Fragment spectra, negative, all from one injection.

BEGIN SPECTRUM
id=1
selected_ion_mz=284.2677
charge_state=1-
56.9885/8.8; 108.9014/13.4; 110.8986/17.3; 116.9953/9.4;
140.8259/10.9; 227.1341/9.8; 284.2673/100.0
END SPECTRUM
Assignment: The ion is C18H35O2-. What was isolated is the M+1 isotope of that ion. Eluted at 1219 s. CE 35.

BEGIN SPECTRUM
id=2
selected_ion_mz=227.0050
59.0135/100.0 [C2H3O2-]; 61.0224/6.0; 62.0716/5.6; 77.8845/5.5;
82.1003/6.7; 90.0771/6.5; 97.0122/6.4 [C5H5S-]; 109.1449/5.8;
148.9728/7.6 [C4H5O2S2-]; 166.9832/22.0 [C4H7O3S2-]; 192.9592/7.0
END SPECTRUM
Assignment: Ion formula probably C6H11O5S2-. A better scan would help confirm this. Confidence 0.71. The spectrum may be mixed. Eluted at 1220 s. CE 35.

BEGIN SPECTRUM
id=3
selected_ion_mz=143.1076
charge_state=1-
55.0549/3.4; 59.0135/100.0 [C2H3O2-]; 80.9164/8.1; 91.0608/3.5;
99.0058/4.3; 143.1073/70.9 [C8H15O2- (precursor)]
END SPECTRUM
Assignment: Ion C8H15O2-, likely [M-H]- of C8H16O2; structure open. Confidence 0.79. Eluted at 1220 s. CE 35.
Candidates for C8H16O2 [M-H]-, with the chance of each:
octanoate, CCCCCCCC(=O)O (0.33)
Hexyl acetate, CCCCCCOC(C)=O (0.04)
none of these (0.63)

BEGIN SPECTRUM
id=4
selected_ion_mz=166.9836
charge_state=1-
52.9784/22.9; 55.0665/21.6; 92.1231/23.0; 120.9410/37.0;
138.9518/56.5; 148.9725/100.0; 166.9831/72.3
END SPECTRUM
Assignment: Losses from the precursor: H2O to 148.9725, C2H4 to 138.9518, C2H6O to 120.9410. No formula scored well. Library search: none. Eluted at 1221 s. CE 35.

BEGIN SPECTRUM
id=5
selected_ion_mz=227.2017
50.0505/5.9; 59.0135/100.0 [C2H3O2-]; 60.0445/5.1; 83.0040/6.1;
122.8577/6.0; 148.0253/12.8; 148.9727/6.1; 160.0624/5.6;
166.9834/15.0; 169.9315/6.3; 227.2012/64.2 [C14H27O2- (precursor)]
END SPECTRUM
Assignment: Ion C14H27O2-, likely [M-H]- of C14H28O2; structure open. A better scan would help confirm this. Confidence 0.79. Eluted at 1221 s. CE 35.
Candidates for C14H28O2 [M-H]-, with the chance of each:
Dodecyl acetate, CCCCCCCCCCCCOC(C)=O (0.22)
dodecan-6-yl acetate, CCCCCCC(CCCCC)OC(C)=O (0.03)
none of these (0.75)

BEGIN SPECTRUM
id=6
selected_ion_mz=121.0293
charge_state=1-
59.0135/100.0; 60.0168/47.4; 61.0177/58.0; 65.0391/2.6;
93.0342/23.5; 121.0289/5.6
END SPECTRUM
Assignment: Ion C7H5O2-, likely [M-H]- of C7H6O2; structure open. Eluted at 1221 s. CE 35.

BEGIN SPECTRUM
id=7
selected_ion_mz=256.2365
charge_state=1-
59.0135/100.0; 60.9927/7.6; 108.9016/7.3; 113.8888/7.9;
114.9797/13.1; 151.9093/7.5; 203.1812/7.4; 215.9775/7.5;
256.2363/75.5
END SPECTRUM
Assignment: Ion C16H31O2-, likely [M-H]- of C16H32O2; structure open. What was isolated is the M+1 isotope of that ion. Confidence 0.88. Eluted at 1221 s. CE 35.

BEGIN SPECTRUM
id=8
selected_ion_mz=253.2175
59.0133/31.2 [C2H3O2-]; 88.8981/12.0; 106.9958/10.2; 253.2168/100.0 [C16H29O2- (precursor)]
END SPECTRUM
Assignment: Ion C16H29O2-, likely [M-H]- of C16H30O2; structure open. Confidence 0.73. Eluted at 1221 s. CE 35.
Candidates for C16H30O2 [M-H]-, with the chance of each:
11Z-Tetradecenyl acetate, CCC=CCCCCCCCCCCOC(C)=O (0.25)
12-methyltridec-11-enyl acetate, CC(=O)OCCCCCCCCCCC=C(C)C (0.04)
none of these (0.71)

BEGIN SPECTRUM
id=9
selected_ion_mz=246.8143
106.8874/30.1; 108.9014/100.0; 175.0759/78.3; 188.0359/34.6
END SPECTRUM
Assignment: Likely inorganic or metal-containing ion. A better scan would help confirm this. Confidence 0.78. The spectrum may be mixed. Eluted at 1221 s. CE 35.

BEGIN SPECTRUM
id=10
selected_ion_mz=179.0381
59.0135/100.0 [C2H3O2-]; 60.0510/3.5; 93.0452/2.9; 138.0945/3.6;
149.9986/3.7; 150.0047/4.6; 150.0173/4.6
END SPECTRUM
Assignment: Ion C6H11O4S-, likely [M-H]- of C6H12O4S; structure open. A better scan would help confirm this. Confidence 0.84. Eluted at 1222 s. CE 35.

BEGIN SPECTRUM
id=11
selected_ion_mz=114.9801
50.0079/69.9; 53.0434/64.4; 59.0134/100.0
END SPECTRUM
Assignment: Ion formula probably CH4ClO4-. Another ion of the same compound would help confirm this. Much of the strong signal is not assigned to this ion. The spectrum may be mixed. Eluted at 1222 s. CE 35.

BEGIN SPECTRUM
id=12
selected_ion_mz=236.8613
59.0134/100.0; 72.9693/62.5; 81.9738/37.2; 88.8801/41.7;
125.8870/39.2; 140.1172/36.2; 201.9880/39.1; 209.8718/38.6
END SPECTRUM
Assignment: Likely inorganic or metal-containing ion. A better scan would help confirm this. Confidence 0.78. Eluted at 1222 s. CE 35.

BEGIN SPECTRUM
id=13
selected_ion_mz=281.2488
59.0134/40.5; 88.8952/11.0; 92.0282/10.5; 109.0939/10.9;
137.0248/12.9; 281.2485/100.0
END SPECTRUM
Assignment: The ion is C18H33O2-. Eluted at 1223 s. CE 35.

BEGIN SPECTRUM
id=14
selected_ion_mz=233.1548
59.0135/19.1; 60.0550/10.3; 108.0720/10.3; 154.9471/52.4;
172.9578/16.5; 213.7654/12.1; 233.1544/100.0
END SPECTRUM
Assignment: Ion formula probably C15H21O2-. A better scan would help confirm this. Eluted at 1223 s. CE 35.

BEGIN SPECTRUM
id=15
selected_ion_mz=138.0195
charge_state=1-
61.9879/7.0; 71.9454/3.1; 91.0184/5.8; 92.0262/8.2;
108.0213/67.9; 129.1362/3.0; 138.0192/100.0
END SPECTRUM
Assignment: The ion is C6H4NO3-. Eluted at 1224 s. CE 35.

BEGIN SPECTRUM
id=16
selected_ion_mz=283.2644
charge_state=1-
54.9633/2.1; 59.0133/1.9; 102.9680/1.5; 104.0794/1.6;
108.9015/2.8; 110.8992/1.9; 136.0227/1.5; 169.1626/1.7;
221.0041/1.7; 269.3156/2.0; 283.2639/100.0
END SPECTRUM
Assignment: The ion is C18H35O2-. Eluted at 1224 s. CE 35.

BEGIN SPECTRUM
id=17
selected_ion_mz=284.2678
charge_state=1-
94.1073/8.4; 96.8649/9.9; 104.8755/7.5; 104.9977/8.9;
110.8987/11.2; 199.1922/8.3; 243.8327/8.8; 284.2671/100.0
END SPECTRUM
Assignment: Ion formula probably C18H35O2-. What was isolated is the M+1 isotope of that ion. Eluted at 1225 s. CE 35.

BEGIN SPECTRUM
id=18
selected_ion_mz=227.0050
59.0135/100.0 [C2H3O2-]; 148.9724/9.6 [C4H5O2S2-]; 166.9833/17.5 [C4H7O3S2-]; 171.1171/8.1;
207.1845/7.8
END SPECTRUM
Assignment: Ion formula probably C6H11O5S2-. A better scan would help confirm this. Confidence 0.69. The spectrum may be mixed. Eluted at 1225 s. CE 35.

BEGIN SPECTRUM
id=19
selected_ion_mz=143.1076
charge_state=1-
59.0135/100.0 [C2H3O2-]; 62.0215/3.0; 80.9164/6.7; 93.9175/2.9;
115.0350/3.2; 143.1073/65.7 [C8H15O2- (precursor)]
END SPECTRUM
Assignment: Ion C8H15O2-, likely [M-H]- of C8H16O2; structure open. Confidence 0.84. Eluted at 1225 s. CE 35.
Candidates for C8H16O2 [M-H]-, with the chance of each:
Hexyl acetate, CCCCCCOC(C)=O (0.25)
none of these (0.75)

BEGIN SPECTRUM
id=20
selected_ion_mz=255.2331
59.0135/61.9 [C2H3O2-]; 79.0388/1.8; 98.9816/1.6; 116.9722/2.0;
156.9902/2.7; 177.1996/1.7; 223.2571/1.6; 255.2325/100.0 [C16H31O2- (precursor)]
END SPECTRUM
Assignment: Ion C16H31O2-, likely [M-H]- of C16H32O2; structure open. Confidence 0.79. Eluted at 1226 s. CE 35.
Candidates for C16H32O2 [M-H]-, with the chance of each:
Palmitic acid, CCCCCCCCCCCCCCCC(=O)O (0.35)
Tetradecyl acetate, CCCCCCCCCCCCCCOC(C)=O (0.11)
none of these (0.54)

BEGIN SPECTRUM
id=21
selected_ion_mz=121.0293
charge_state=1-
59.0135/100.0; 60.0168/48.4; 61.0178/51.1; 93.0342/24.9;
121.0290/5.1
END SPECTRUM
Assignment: Ion C7H5O2-, likely [M-H]- of C7H6O2; structure open. Eluted at 1226 s. CE 35.

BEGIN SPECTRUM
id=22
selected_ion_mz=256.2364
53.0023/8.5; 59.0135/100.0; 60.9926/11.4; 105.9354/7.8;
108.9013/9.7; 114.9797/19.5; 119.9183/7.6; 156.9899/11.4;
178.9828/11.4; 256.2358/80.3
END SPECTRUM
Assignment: Ion C16H31O2-, likely [M-H]- of C16H32O2; structure open. What was isolated is the M+1 isotope of that ion. Confidence 0.70. Eluted at 1226 s. CE 35.

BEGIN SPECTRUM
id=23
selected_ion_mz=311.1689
52.9412/5.6; 53.0125/5.4; 59.0134/6.5 [C2H3O2-]; 148.9852/6.1;
171.9836/5.9; 182.7931/6.8; 183.0118/44.5 [C8H7O3S-]; 184.0192/8.2 [C8H8O3S-•];
244.2597/6.5; 266.8568/8.0; 311.1684/100.0 [C17H27O3S- (precursor)]
END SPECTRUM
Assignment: Ion formula probably C17H27O3S-. Confidence 0.55. Eluted at 1227 s. CE 35.
Candidates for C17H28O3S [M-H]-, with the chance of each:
4-undecan-3-ylbenzenesulfonic acid, CCCCCCCCC(CC)c1ccc(S(=O)(=O)O)cc1 (0.16)
4-undecylbenzenesulfonic acid, CCCCCCCCCCCc1ccc(S(=O)(=O)O)cc1 (0.08)
4-undecan-2-ylbenzenesulfonic acid, CCCCCCCCCC(C)c1ccc(S(=O)(=O)O)cc1 (0.04)
C11-LAS, CCCCCCC(CCCC)c1ccc(S(=O)(=O)O)cc1 (0.03)
none of these (0.69)

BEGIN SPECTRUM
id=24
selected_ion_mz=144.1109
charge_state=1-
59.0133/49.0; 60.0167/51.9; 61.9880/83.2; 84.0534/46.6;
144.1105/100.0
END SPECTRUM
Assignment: The ion is C8H15O2-. What was isolated is the M+1 isotope of that ion. Eluted at 1227 s. CE 35.

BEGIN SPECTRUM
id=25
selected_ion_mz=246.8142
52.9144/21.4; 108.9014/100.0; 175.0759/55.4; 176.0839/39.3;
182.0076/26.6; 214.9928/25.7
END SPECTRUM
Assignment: Likely inorganic or metal-containing ion. A better scan would help confirm this. Confidence 0.78. The spectrum may be mixed. Eluted at 1227 s. CE 35.

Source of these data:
Organism or sample type: Vibrio cholerae
MS platform: Thermo Fusion Orbitrap
Strain: N16961 background
Material: bacterial cells
Method: hilic neg
Sample: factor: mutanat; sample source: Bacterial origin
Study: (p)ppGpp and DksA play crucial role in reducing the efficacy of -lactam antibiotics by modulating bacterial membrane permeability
